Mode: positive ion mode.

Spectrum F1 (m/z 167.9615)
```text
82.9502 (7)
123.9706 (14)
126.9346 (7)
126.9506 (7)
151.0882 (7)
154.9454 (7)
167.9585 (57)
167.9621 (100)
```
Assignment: Reads as inorganic or metal-containing ion. Confidence 0.65. Eluted at 1071 s.

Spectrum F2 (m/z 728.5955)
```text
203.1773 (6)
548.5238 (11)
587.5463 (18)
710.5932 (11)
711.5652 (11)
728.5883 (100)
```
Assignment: Tentative composition C42H83NO6P+. Another ion of the same compound would help confirm this. Eluted at 691 s.

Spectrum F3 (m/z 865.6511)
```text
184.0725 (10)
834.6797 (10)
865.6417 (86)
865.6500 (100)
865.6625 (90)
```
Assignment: C49H90N2O8P+; most likely C49H86NO8P as [M+NH4]+. No structure assigned. A better scan would help confirm this. Confidence 0.73. Eluted at 772 s.
Annotated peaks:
- 184.0725 C5H15NO4P+
- 865.6417 C49H90N2O8P+ precursor
- 865.6500 C49H90N2O8P+ precursor

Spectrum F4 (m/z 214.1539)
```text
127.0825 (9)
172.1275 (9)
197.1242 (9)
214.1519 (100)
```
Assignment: Tentative composition C10H20N3O2+. A better scan would help confirm this. Eluted at 1000 s.

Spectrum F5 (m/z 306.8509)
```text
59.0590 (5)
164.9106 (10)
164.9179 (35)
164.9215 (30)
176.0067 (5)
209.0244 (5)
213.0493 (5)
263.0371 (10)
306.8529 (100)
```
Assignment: Reads as inorganic or metal-containing ion. Confidence 0.65. Eluted at 1077 s.

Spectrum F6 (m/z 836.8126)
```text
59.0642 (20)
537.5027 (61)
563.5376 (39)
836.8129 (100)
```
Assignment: Tentative composition C53H106NO5+. Confidence 0.81. Eluted at 955 s.
Annotated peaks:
- 563.5376 C37H71O3+
- 836.8129 C53H106NO5+ precursor

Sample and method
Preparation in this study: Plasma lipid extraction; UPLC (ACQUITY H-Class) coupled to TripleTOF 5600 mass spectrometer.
Sample metadata: run type: pooled QC
Data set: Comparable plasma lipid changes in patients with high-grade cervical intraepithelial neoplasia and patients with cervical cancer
Tags: Cervical cancer, Lipid metabolism
